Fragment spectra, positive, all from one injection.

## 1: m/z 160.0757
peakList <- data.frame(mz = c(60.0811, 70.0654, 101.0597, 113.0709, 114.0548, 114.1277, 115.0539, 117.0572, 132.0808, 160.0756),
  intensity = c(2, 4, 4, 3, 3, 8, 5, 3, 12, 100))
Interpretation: Ion C10H10NO+, likely [M+H]+ of C10H9NO; structure open. Observed at 27 s.

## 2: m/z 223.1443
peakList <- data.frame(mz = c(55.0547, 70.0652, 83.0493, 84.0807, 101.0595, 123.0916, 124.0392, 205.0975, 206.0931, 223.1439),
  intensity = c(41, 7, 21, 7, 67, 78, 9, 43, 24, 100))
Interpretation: Tentative composition C12H19N2O2+. Estimated probability 0.64. Observed at 27 s.
Fragment ions: 55.0547: C4H7+; 70.0652: C4H8N+; 83.0493: C5H7O+; 84.0807: C5H10N+; 101.0595: C5H9O2+; 123.0916: C7H11N2+; 124.0392: C6H6NO2+ (C6H13N lost); 223.1439: C12H19N2O2+ (precursor)

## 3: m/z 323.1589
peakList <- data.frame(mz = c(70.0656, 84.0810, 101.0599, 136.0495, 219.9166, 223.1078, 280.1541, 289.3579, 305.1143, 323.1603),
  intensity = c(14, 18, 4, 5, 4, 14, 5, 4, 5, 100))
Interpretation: Neutral losses: HNCO to 280.1541. Small ions: 101.0599 C5H9O2+, 84.0810 C5H10N+, 70.0656 C4H8N+. Often a marker: 84.0810 (lysine or pipecolate immonium), 70.0656 (proline immonium); isomers are possible. Formula: undetermined. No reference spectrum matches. Observed at 30 s.

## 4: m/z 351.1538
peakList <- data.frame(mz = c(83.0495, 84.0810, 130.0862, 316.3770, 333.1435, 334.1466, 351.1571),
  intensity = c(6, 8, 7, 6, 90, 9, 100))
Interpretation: Neutral losses: H2O to 333.1435. Ranked ion formulas (unconfirmed): C17H23N2O6+ (76% of fragment height). If right, neutral C17H22N2O6, [M+H]+. Assuming C17H23N2O6+: main product ions: 333.1435 C17H21N2O5+, 130.0862 C6H12NO2+, 84.0810 C5H10N+, 83.0495 C5H7O+. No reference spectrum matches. Observed at 29 s.

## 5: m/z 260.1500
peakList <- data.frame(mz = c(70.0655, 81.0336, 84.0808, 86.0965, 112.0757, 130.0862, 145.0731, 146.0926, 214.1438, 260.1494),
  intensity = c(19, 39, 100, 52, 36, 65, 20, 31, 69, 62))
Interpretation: Tentative composition C12H22NO5+. Estimated probability 0.74. Observed at 28 s.
Fragment ions: 70.0655: C4H8N+; 81.0336: C5H5O+; 84.0808: C5H10N+; 86.0965: C5H12N+; 112.0757: C6H10NO+; 130.0862: C6H12NO2+; 214.1438: C11H20NO3+ (CH2O2 lost); 260.1494: C12H22NO5+ (precursor)

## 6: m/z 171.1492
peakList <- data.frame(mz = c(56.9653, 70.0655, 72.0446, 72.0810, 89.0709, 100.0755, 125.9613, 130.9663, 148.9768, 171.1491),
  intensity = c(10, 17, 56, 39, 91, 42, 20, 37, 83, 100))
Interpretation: Tentatively 3-Cyclohexyl-1,1-dimethylurea, CN(C)C(=O)NC1CCCCC1 (C9H18N2O, [M+H]+). Estimated probability 0.56. Observed at 27 s.
Fragment ions: 70.0655: C4H8N+; 72.0446: C3H6NO+ (C6H13N lost); 72.0810: C4H10N+ (C5H9NO lost); 89.0709: C3H9N2O+ (C6H10 lost); 100.0755: C5H10NO+ (C4H9N lost); 171.1491: C9H19N2O+ (precursor)
Candidates for C9H18N2O [M+H]+, with the chance of each: 3-Cyclohexyl-1,1-dimethylurea, CN(C)C(=O)NC1CCCCC1, p=0.56; not listed, p=0.44

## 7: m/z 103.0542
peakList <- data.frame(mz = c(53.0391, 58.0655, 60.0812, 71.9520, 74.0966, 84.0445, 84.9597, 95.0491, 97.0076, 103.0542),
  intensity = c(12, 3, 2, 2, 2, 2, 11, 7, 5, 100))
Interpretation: The ion is C8H7+. This scan alone may not settle the call. Observed at 30 s.

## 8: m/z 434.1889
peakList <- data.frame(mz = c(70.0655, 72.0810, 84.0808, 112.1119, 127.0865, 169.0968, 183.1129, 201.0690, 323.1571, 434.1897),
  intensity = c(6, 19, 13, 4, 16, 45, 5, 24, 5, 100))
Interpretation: Tentative composition C17H32N5O4S2+. Estimated probability 0.64. Observed at 24 s.
Fragment ions: 70.0655: C4H8N+; 72.0810: C4H10N+; 84.0808: C5H10N+; 112.1119: C7H14N+; 127.0865: C6H11N2O+; 169.0968: C8H13N2O2+; 183.1129: C9H15N2O2+; 323.1571: C12H27N4O2S2+; 434.1897: C17H32N5O4S2+ (precursor)

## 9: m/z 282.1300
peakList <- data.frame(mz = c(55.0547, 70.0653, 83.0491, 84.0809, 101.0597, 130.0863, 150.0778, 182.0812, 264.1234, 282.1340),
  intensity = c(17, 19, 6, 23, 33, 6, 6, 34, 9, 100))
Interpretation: Small ions: 150.0778 C6H8N5+, 130.0863 C6H12NO2+, 101.0597 C5H9O2+, 84.0809 C5H10N+, 83.0491 C5H7O+, 70.0653 C4H8N+, 55.0547 C4H7+. Often a marker: 84.0809 (lysine or pipecolate immonium), 70.0653 (proline immonium); isomers are possible. Formula: undetermined. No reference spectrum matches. Observed at 26 s.

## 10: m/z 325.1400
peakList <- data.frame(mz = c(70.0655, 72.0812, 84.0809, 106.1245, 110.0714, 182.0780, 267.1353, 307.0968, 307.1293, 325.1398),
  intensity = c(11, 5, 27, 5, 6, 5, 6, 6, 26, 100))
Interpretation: Tentative composition C15H21N2O6+. This scan alone may not settle the call. Estimated probability 0.71. Observed at 26 s.
Fragment ions: 70.0655: C4H8N+; 72.0812: C4H10N+; 84.0809: C5H10N+; 307.1293: C15H19N2O5+ (H2O lost); 325.1398: C15H21N2O6+ (precursor)

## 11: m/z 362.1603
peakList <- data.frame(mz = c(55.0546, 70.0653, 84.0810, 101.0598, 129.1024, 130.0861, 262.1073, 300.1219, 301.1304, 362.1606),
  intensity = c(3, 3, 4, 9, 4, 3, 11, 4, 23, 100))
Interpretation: Ranked ion formulas (unconfirmed): C19H24NO6+ (83% of fragment height). Assuming C19H24NO6+: fragments: 300.1219 C17H18NO4+, 262.1073 C14H16NO4+, 101.0598 C5H9O2+, 55.0546 C4H7+. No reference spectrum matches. Observed at 26 s.

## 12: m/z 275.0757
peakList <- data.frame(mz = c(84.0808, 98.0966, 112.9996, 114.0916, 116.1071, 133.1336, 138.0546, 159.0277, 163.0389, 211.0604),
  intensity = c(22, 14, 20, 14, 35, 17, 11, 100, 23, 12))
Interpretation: Tentatively Deoxyinosine, O=c1[nH]cnc2c1ncn2C1CC(O)C(CO)O1 (C10H12N4O4, [M+Na]+). Estimated probability 0.57. Observed at 26 s.
Fragment ions: 84.0808: C5H10N+; 138.0546: C7H8NO2+; 159.0277: C5H4N4NaO+
Candidates for C10H12N4O4 [M+Na]+, with the chance of each: Deoxyinosine, O=c1[nH]cnc2c1ncn2C1CC(O)C(CO)O1, p=0.57; not listed, p=0.43

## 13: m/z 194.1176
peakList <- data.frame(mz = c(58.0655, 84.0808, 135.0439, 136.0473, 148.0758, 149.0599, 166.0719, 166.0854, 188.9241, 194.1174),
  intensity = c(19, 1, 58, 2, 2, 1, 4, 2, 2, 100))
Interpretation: Tentatively (4-carboxyphenyl)methyl-trimethylazanium, C[N+](C)(C)Cc1ccc(C(=O)O)cc1 (C11H16NO2, [M]+). Estimated probability 0.56. Observed at 30 s.
Fragment ions: 58.0655: C3H8N+; 135.0439: C8H7O2+ (C3H9N lost); 194.1174: C11H16NO2+ (precursor)
Candidates for C11H16NO2 [M]+, with the chance of each: (4-carboxyphenyl)methyl-trimethylazanium, C[N+](C)(C)Cc1ccc(C(=O)O)cc1, p=0.56; (3-carboxyphenyl)methyl-trimethylazanium, C[N+](C)(C)Cc1cccc(C(=O)O)c1, p=0.06; not listed, p=0.38

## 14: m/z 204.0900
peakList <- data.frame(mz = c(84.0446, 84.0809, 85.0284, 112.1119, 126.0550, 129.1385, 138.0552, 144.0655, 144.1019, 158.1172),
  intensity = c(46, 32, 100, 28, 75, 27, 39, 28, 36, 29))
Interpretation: Small ions: 138.0552 C7H8NO2+, 112.1119 C7H14N+, 84.0809 C5H10N+, 84.0446 C4H6NO+. Often a marker: 84.0809 (lysine or pipecolate immonium), 84.0446 (glutamate or glutamine fragment); isomers are possible. Formula: undetermined. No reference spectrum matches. Observed at 25 s.

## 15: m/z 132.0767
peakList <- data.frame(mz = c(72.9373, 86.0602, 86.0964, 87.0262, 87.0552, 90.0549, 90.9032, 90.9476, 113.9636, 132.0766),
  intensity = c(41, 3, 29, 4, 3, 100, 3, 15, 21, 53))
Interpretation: [M+H]+ of C4H9N3O2, probably Creatine, CN(CC(=O)O)C(=N)N. Observed at 27 s.

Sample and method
Sample origin: Rattus norvegicus
Mass spectrometer: Q Exactive
Sample metadata: extract: 50% MeOH; material: cecum; setting: site MI; method: C18 reverse phase, positive mode, Q Exactive
Study: CMI - SEED - Cecum Metabolomics
